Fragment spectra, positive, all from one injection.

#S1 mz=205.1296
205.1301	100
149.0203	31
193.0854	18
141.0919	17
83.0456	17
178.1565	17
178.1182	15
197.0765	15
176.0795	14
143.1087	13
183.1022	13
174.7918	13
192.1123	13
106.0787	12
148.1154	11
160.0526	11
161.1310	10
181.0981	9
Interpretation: Losses from the precursor: HCN to 178.1182. Eluted at 5.2 min.

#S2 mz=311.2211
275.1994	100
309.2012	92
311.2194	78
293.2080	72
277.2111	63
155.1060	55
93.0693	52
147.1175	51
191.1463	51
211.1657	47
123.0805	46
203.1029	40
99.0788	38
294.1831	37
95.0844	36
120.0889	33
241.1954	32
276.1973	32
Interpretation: Best ion formula, uncertain: C18H31O4+. Some main peaks are unassigned, so the spectrum may be mixed. Eluted at 5.3 min.

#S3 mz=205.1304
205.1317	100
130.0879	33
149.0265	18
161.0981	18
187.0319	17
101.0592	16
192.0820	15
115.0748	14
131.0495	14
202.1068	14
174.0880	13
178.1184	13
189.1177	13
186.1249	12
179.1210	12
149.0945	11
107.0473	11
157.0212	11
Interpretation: Best ion formula, uncertain: C10H18N2NaO+. This ion alone may not settle the call. Some main peaks are unassigned, so the spectrum may be mixed. Eluted at 5.1 min.

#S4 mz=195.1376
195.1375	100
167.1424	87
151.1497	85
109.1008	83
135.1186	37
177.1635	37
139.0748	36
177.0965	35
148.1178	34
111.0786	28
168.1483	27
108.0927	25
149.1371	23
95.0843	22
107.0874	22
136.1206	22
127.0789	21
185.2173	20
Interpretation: Ion formula C12H19O2+; adduct and structure open. Some main peaks are unassigned, so the spectrum may be mixed. Eluted at 5.2 min.

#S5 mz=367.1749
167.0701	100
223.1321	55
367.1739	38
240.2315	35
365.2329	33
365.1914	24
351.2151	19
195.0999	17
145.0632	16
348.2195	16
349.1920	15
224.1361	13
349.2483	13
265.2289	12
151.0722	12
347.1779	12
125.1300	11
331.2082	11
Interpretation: Best ion formula, uncertain: C19H27O7+. Some main peaks are unassigned, so the spectrum may be mixed. Eluted at 5.2 min.

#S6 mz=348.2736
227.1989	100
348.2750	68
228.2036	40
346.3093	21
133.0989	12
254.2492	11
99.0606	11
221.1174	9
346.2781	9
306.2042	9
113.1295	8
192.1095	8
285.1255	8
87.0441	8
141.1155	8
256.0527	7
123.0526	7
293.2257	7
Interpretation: Small ions: 87.0441 C4H7O2+. Eluted at 5.3 min.

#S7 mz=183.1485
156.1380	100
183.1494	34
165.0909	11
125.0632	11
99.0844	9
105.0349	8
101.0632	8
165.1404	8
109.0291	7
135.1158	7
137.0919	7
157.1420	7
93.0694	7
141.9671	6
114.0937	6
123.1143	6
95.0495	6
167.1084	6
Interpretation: Ion C10H19N2O+, likely [M+H]+ of C10H18N2O; structure open. A better scan would help confirm this. Eluted at 5.2 min.
Annotated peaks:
  93.0694 C7H9+
  95.0495 C6H7O+
  156.1380 C9H18NO+
  183.1494 C10H19N2O+ (precursor)

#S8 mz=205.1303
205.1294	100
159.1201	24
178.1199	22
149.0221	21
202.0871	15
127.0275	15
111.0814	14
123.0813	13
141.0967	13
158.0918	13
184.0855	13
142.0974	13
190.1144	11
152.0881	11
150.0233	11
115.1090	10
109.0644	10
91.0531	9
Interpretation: Losses from the precursor: HCN to 178.1199. Small ions: 158.0918 C6H12N3O2+, 123.0813 C8H11O+, 111.0814 C7H11O+. Eluted at 5.2 min.

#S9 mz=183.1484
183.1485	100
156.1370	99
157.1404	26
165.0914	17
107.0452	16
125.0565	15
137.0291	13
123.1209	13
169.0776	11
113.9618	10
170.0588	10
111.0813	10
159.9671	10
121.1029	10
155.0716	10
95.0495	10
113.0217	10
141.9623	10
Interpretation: Best ion formula, uncertain: C10H19N2O+. A better scan would help confirm this. Eluted at 5.2 min.

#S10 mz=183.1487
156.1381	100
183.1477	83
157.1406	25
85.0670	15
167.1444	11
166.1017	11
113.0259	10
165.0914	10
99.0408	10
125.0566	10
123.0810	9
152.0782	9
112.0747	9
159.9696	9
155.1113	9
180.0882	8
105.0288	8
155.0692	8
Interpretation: Losses from the precursor: HCN to 156.1381. Small ions: 123.0810 C8H11O+. Eluted at 5.2 min.

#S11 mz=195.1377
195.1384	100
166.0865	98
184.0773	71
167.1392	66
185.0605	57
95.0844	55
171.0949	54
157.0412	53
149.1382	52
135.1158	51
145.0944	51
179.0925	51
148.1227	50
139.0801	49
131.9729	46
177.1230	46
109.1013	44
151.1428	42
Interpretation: Best ion formula, uncertain: C12H19O2+. Some main peaks are unassigned, so the spectrum may be mixed. Eluted at 5.3 min.

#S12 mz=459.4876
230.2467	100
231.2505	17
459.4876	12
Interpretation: Best ion formula, uncertain: C28H63N2O2+. Eluted at 5.4 min.
Annotated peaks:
  230.2467 C14H32NO+
  459.4876 C28H63N2O2+ (precursor)

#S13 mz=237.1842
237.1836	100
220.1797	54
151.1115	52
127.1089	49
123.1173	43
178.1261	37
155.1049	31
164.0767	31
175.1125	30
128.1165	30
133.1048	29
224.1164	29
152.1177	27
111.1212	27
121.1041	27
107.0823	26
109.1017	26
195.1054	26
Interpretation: Best ion formula, uncertain: C15H25O2+. Some main peaks are unassigned, so the spectrum may be mixed. Eluted at 5.1 min.

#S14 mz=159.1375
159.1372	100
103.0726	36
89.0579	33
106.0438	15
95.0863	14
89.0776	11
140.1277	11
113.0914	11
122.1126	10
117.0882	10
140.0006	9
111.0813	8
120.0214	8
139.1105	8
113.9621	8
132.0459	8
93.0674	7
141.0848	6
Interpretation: Ion formula C9H19O2+; adduct and structure open. A better scan would help confirm this. Some main peaks are unassigned, so the spectrum may be mixed. Eluted at 5.4 min.

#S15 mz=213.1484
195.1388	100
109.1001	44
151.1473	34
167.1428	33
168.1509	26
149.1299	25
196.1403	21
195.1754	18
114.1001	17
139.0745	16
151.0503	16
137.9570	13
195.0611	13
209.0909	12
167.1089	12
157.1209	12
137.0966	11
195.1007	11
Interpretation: Ion formula C12H21O3+; adduct and structure open. Eluted at 5.3 min.

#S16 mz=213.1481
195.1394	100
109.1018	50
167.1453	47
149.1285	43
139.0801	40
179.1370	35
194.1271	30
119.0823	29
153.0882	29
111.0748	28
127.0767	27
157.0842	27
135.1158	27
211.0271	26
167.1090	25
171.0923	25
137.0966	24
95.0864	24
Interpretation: Best ion formula, uncertain: C12H21O3+. Some main peaks are unassigned, so the spectrum may be mixed. Eluted at 5.3 min.

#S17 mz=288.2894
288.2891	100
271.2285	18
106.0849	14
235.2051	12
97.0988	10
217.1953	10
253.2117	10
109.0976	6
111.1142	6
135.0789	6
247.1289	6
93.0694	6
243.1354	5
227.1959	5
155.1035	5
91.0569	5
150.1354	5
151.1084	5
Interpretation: Best ion formula, uncertain: C17H38NO2+. A better scan would help confirm this. Eluted at 5.2 min.

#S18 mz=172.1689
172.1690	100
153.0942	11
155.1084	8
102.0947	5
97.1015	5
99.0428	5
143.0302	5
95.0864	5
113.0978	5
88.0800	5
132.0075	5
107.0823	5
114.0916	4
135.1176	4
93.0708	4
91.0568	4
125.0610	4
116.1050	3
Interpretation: Best ion formula, uncertain: C10H22NO+. A better scan would help confirm this. Eluted at 5.1 min.

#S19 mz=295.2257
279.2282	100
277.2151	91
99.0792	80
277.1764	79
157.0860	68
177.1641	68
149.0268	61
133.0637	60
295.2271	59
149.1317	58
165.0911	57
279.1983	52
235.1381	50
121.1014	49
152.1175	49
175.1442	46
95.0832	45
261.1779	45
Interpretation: Ion formula C18H31O3+; adduct and structure open. A better scan would help confirm this. Eluted at 5.3 min.

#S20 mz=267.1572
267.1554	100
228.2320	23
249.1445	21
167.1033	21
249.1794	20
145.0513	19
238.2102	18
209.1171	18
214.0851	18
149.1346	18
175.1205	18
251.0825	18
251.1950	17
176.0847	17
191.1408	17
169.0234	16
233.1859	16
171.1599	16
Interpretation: Best ion formula, uncertain: C13H24NaO4+. The call may need more than this one scan. Eluted at 5.3 min.

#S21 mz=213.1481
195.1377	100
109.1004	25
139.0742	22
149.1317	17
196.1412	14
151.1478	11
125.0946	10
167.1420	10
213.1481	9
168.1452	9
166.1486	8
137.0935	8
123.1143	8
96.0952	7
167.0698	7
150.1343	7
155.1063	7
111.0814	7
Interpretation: Ion formula C12H21O3+; adduct and structure open. A better scan would help confirm this. Eluted at 5.2 min.
Annotated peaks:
  109.1004 C8H13+
  111.0814 C7H11O+
  149.1317 C11H17+
  151.1478 C11H19+
  155.1063 C9H15O2+
  167.1420 C11H19O+
  195.1377 C12H19O2+
  213.1481 C12H21O3+ (precursor)

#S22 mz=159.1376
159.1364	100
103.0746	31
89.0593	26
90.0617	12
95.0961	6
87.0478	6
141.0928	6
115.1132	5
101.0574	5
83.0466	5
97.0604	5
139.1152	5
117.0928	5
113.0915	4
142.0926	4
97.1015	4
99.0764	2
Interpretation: Losses from the precursor: C4H8 to 103.0746. Small ions: 97.1015 C7H13+, 89.0593 C4H9O2+. Eluted at 5.4 min.

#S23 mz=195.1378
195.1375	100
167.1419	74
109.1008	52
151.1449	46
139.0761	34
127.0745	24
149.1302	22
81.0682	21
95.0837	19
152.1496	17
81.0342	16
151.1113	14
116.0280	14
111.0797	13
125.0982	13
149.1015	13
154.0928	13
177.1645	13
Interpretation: Ion formula C12H19O2+; adduct and structure open. Eluted at 5.2 min.

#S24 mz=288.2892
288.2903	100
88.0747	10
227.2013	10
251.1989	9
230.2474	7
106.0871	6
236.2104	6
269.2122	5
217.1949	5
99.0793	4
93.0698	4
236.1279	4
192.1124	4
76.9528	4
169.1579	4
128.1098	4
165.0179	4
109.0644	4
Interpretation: Best ion formula, uncertain: C17H38NO2+. A better scan would help confirm this. Eluted at 5.3 min.

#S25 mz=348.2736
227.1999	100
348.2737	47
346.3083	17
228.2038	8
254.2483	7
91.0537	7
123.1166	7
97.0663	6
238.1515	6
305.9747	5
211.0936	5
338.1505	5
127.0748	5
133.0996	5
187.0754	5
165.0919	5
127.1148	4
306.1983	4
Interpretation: Candidate ion formulas, none certain: C18H38NO5+ (44% of fragment height). Small ions: 123.1166 C9H15+, 91.0537 C7H7+. Eluted at 5.3 min.

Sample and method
Listed for the study as a whole: Homo sapiens, environmental samples
MS platform: maXis
Preparation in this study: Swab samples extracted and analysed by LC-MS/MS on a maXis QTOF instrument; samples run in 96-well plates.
Material: house floor surface
Title: Amazon skin and environmental samples
Accession: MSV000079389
